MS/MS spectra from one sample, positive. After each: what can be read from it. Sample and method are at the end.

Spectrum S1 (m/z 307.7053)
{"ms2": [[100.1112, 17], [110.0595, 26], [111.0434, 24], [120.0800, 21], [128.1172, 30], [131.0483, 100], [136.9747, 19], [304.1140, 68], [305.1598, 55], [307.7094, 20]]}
Fragments with one fitting formula: 100.1112 C6H14N+. No formula scored well. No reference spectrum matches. Elutes at 267 s.

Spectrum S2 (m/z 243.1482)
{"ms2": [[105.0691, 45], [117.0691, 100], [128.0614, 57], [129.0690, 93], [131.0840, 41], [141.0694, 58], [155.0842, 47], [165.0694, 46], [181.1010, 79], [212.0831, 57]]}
Candidate ion formulas, none certain: C15H19N2O+ 0.60. Top candidate: [M+H]+ of C15H18N2O. If C15H19N2O+: assigned ions: 181.1010 C14H13+, 165.0694 C13H9+, 155.0842 C12H11+, 141.0694 C11H9+, 131.0840 C10H11+, 129.0690 C10H9+, 117.0691 C9H9+, 105.0691 C8H9+. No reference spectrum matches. Elutes at 503 s.

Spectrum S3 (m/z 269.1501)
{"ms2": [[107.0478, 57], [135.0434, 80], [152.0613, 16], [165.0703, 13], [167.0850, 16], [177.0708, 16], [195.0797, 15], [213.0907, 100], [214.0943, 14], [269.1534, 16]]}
Probably not a sample metabolite as such: calcium adduct ion, CaC15H26Na+. Estimated probability 0.51. Elutes at 551 s.

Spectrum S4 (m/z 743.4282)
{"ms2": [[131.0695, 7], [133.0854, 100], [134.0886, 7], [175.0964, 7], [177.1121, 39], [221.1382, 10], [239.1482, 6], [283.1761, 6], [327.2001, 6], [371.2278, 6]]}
Candidate ion formulas, none certain: C42H63O11+ 0.17. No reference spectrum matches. Elutes at 365 s.

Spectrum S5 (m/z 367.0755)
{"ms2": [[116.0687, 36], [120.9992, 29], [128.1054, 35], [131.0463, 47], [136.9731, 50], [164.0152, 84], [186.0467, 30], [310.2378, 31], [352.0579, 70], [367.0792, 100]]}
Composition C18H16NaO7+; not identified further. Another ion of the same compound would help confirm this. Elutes at 484 s.

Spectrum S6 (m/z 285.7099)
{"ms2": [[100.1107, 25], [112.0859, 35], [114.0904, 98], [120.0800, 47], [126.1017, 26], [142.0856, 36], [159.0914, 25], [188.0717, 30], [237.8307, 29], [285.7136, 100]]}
No formula scored well. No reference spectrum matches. Elutes at 276 s.

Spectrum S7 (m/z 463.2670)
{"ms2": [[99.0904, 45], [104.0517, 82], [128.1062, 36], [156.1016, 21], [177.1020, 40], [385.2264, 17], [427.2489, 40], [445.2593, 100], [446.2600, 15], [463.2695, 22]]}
Precursor loses H2O to 445.2593, 2 H2O to 427.2489. Fragments with one fitting formula: 99.0904 C5H11N2+. Candidate ion formulas, none certain: C19H39N6O5S+ 0.10. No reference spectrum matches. Elutes at 265 s.

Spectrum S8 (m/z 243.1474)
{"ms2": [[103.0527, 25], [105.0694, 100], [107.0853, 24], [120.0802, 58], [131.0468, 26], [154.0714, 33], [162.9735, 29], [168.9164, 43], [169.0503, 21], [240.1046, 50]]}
Ion formula probably C15H19N2O+. Much of the strong signal is not assigned to this ion. Elutes at 546 s.

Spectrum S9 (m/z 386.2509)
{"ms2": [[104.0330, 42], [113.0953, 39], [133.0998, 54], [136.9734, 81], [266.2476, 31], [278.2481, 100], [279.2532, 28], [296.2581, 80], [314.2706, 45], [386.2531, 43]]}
Ion C20H36NO6+, likely [M+H]+ of C20H35NO6; structure open. Estimated probability 0.79. Elutes at 563 s.
Peak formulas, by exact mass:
- 104.0330 C3H6NO3+
- 113.0953 C7H13O+
- 133.0998 C10H13+
- 266.2476 C17H32NO+
- 278.2481 C18H32NO+
- 296.2581 C18H34NO2+ loss of C2H2O4
- 314.2706 C18H36NO3+ loss of C2O3
- 386.2531 C20H36NO6+ precursor

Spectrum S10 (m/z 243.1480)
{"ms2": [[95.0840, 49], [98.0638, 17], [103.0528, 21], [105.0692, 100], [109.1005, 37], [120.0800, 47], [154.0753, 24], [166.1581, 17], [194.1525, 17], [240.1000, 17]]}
Ion formula probably C15H19N2O+. This scan alone may not settle the call. Estimated probability 0.81. Elutes at 572 s.
Peak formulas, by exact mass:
- 95.0840 C7H11+
- 103.0528 C8H7+
- 105.0692 C8H9+
- 109.1005 C8H13+
- 120.0800 C8H10N+

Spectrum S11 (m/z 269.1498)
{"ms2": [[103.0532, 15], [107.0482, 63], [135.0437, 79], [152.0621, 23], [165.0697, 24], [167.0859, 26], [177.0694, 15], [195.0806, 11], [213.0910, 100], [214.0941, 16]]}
Ion formula probably C18H21O2+. This scan alone may not settle the call. Estimated probability 0.66. Elutes at 552 s.
Peak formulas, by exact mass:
- 103.0532 C8H7+
- 107.0482 C7H7O+
- 135.0437 C8H7O2+
- 165.0697 C13H9+
- 167.0859 C13H11+
- 195.0806 C14H11O+ loss of C4H10O
- 213.0910 C14H13O2+ loss of C4H8

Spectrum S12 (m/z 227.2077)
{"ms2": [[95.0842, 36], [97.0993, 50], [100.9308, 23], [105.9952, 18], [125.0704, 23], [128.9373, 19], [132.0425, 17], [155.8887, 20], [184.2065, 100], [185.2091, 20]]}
Fragments with one fitting formula: 97.0993 C7H13+. Candidate ion formulas, none certain: C13H27N2O+ 0.09. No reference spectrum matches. Elutes at 565 s.

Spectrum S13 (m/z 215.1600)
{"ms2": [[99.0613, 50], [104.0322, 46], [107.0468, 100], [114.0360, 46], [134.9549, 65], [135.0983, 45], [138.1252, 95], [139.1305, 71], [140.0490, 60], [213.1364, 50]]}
No formula scored well. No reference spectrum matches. Elutes at 568 s.

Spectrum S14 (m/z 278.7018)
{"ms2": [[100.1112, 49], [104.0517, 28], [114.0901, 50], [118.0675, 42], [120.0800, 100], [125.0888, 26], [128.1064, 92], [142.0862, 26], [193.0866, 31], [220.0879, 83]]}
No formula scored well. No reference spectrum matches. Elutes at 266 s.

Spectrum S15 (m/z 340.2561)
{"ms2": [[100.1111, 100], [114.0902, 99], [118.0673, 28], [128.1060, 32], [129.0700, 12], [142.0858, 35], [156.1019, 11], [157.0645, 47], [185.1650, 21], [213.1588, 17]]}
Fragments with one fitting formula: 100.1111 C6H14N+. Candidate ion formulas, none certain: C18H34N3O3+ 0.18. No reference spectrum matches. Elutes at 327 s.

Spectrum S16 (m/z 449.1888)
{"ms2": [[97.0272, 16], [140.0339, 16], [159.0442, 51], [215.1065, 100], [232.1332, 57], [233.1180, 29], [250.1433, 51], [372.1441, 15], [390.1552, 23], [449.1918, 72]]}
Tentatively CC(=O)NC1CC(=O)OC1C(O)C(=O)NC(CC(C)C)C1Cc2cccc(O)c2C(=O)O1 or a related isomer (C22H28N2O8, [M+H]+). Estimated probability 0.52. Elutes at 394 s.
Ranked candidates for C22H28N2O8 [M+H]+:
- CC(=O)NC1CC(=O)OC1C(O)C(=O)NC(CC(C)C)C1Cc2cccc(O)c2C(=O)O1 0.42
- not listed 0.58
Peak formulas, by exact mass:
- 97.0272 C5H5O2+
- 140.0339 C6H6NO3+
- 159.0442 C10H7O2+
- 215.1065 C14H15O2+
- 232.1332 C14H18NO2+
- 250.1433 C14H20NO3+
- 372.1441 C20H22NO6+ loss of C2H7NO2
- 390.1552 C20H24NO7+ loss of C2H5NO
- 449.1918 C22H29N2O8+ precursor

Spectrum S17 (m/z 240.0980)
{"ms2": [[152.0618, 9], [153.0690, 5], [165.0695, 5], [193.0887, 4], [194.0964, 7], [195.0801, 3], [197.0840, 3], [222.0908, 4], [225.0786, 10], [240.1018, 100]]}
Ion formula probably C15H14NO2+. Estimated probability 0.73. Elutes at 470 s.
Peak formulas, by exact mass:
- 153.0690 C12H9+ loss of C3H5NO2
- 165.0695 C13H9+ loss of C2H5NO2
- 194.0964 C14H12N+ loss of CH2O2
- 195.0801 C14H11O+ loss of CH3NO
- 222.0908 C15H12NO+ loss of H2O
- 240.1018 C15H14NO2+ precursor

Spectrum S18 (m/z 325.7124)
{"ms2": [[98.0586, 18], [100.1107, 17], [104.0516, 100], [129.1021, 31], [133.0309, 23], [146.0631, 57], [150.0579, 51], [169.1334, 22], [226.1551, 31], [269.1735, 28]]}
Fragments with one fitting formula: 100.1107 C6H14N+. No formula scored well. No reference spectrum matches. Elutes at 265 s.

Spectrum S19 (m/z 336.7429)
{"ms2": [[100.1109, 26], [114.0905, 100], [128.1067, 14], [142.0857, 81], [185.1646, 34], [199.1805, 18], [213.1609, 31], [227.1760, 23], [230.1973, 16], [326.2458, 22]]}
Fragments with one fitting formula: 100.1109 C6H14N+. No formula scored well. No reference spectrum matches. Elutes at 309 s.

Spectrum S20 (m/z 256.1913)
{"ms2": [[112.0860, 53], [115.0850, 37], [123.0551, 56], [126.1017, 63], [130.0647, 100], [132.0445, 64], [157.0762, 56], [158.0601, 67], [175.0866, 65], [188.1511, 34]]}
No formula scored well. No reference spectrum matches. Elutes at 271 s.

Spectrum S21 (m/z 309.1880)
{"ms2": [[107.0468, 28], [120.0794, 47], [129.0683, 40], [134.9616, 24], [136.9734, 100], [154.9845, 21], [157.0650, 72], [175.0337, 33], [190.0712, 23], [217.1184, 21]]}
No formula scored well. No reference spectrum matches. Elutes at 558 s.

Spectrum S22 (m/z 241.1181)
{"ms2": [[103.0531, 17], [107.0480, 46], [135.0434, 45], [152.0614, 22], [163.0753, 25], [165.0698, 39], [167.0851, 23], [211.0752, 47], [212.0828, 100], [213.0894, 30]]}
Ion formula probably C16H17O2+. Possibly formed in the source. Estimated probability 0.70. Elutes at 489 s.
Peak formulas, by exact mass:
- 103.0531 C8H7+
- 107.0480 C7H7O+
- 135.0434 C8H7O2+
- 163.0753 C10H11O2+ loss of C6H6
- 165.0698 C13H9+ loss of C3H8O2
- 167.0851 C13H11+ loss of C3H6O2
- 211.0752 C14H11O2+ loss of C2H6
- 213.0894 C14H13O2+ loss of C2H4

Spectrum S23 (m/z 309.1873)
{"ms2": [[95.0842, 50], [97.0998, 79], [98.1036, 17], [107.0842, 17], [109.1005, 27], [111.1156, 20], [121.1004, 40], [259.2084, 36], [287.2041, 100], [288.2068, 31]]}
Fragments with one fitting formula: 111.1156 C8H15+, 97.0998 C7H13+. No formula scored well. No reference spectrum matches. Elutes at 520 s.

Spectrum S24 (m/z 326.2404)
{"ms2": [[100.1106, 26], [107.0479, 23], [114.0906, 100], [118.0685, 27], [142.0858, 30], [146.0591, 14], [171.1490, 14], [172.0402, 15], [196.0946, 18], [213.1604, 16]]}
Fragments with one fitting formula: 100.1106 C6H14N+. Candidate ion formulas, none certain: C17H32N3O3+ 0.16. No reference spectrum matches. Elutes at 297 s.

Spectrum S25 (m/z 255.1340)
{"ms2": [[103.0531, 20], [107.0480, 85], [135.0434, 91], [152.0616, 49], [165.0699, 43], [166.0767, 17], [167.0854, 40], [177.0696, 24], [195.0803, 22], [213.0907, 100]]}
Candidate ion formulas, none certain: C17H19O2+ 0.40. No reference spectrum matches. Elutes at 525 s.

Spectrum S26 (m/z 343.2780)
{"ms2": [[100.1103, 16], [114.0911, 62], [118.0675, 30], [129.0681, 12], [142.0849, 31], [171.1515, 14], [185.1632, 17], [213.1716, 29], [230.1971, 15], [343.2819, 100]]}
Ion formula probably C16H35N6O2+. This scan alone may not settle the call. Estimated probability 0.78. Elutes at 296 s.
Peak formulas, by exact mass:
- 100.1103 C6H14N+
- 114.0911 C6H12NO+
- 129.0681 C10H9+
- 142.0849 C7H12NO2+
- 185.1632 C10H21N2O+
- 230.1971 C10H24N5O+
- 343.2819 C16H35N6O2+ precursor

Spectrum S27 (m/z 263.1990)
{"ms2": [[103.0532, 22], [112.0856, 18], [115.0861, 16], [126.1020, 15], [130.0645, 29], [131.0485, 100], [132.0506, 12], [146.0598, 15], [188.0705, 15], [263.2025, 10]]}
Ion formula probably C17H27O2+. This scan alone may not settle the call. Estimated probability 0.75. Elutes at 282 s.
Peak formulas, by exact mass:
- 103.0532 C8H7+
- 131.0485 C9H7O+

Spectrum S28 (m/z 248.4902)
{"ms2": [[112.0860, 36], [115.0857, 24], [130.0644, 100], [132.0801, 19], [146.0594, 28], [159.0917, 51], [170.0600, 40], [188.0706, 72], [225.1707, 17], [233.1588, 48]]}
No formula scored well. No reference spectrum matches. Elutes at 273 s.

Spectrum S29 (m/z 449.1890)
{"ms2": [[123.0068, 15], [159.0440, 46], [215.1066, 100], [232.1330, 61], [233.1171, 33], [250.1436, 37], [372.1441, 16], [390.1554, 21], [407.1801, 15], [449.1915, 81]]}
Tentatively CC(=O)NC1CC(=O)OC1C(O)C(=O)NC(CC(C)C)C1Cc2cccc(O)c2C(=O)O1 or a related isomer (C22H28N2O8, [M+H]+). Estimated probability 0.52. Elutes at 413 s.
Ranked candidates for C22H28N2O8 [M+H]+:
- CC(=O)NC1CC(=O)OC1C(O)C(=O)NC(CC(C)C)C1Cc2cccc(O)c2C(=O)O1 0.42
- not listed 0.58
Peak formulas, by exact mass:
- 159.0440 C10H7O2+
- 215.1066 C14H15O2+
- 232.1330 C14H18NO2+
- 233.1171 C14H17O3+
- 250.1436 C14H20NO3+
- 372.1441 C20H22NO6+ loss of C2H7NO2
- 390.1554 C20H24NO7+ loss of C2H5NO
- 407.1801 C20H27N2O7+ loss of C2H2O
- 449.1915 C22H29N2O8+ precursor

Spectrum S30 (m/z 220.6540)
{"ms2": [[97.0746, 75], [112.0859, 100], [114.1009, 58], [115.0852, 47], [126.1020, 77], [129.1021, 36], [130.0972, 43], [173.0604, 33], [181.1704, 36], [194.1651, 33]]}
No formula scored well. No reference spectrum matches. Elutes at 275 s.

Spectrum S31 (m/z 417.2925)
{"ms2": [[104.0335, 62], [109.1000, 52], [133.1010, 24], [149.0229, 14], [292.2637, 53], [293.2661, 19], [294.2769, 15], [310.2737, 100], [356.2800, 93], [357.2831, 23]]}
Ion C21H41N2O6+, likely [M+H]+ of C21H40N2O6; structure open. Estimated probability 0.77. Elutes at 487 s.
Peak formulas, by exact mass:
- 104.0335 C3H6NO3+
- 109.1000 C8H13+
- 133.1010 C10H13+
- 149.0229 C8H5O3+
- 292.2637 C19H34NO+
- 294.2769 C19H36NO+
- 310.2737 C19H36NO2+
- 356.2800 C20H38NO4+ loss of CH3NO2

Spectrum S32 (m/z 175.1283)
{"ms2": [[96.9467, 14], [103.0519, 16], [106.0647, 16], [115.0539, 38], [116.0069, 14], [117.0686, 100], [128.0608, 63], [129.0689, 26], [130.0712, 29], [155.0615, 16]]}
Precursor loses C2H7N to 130.0712. No formula scored well. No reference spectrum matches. Elutes at 539 s.

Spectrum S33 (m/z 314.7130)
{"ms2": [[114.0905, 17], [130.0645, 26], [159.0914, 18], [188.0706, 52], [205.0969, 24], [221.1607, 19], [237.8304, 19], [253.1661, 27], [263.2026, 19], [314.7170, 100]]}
No formula scored well. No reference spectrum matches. Elutes at 277 s.

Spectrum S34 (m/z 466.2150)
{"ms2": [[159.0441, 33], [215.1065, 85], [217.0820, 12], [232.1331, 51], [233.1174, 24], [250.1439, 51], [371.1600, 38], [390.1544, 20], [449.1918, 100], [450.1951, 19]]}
Tentatively CC(=O)NC1CC(=O)OC1C(O)C(=O)NC(CC(C)C)C1Cc2cccc(O)c2C(=O)O1 or a related isomer (C22H28N2O8, [M+NH4]+). Estimated probability 0.51. Elutes at 382 s.
Ranked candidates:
- CC(=O)NC1CC(=O)OC1C(O)C(=O)NC(CC(C)C)C1Cc2cccc(O)c2C(=O)O1 as [M+NH4]+ 0.38
- CC(=O)NC(CC(N)=O)C(O)C(O)C(=O)NC(CC(C)C)C1Cc2cccc(O)c2C(=O)O1 as [M+H]+ 0.14
- not listed 0.48
Peak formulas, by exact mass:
- 159.0441 C10H7O2+
- 215.1065 C14H15O2+
- 217.0820 C8H13N2O5+
- 232.1331 C14H18NO2+
- 233.1174 C14H17O3+
- 250.1439 C14H20NO3+
- 371.1600 C20H23N2O5+ loss of C2H9NO3
- 390.1544 C20H24NO7+ loss of C2H8N2O
- 449.1918 C22H29N2O8+ loss of NH3

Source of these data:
Sample origin: Photorhabdus or Xenorhabdus
Mass spectrometer: impact
Study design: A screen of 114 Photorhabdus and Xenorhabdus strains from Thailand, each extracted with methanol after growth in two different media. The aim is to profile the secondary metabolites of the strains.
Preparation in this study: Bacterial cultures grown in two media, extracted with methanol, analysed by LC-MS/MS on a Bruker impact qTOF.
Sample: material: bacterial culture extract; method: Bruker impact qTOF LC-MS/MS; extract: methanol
Title: PhotoXeno Thai screen
MassIVE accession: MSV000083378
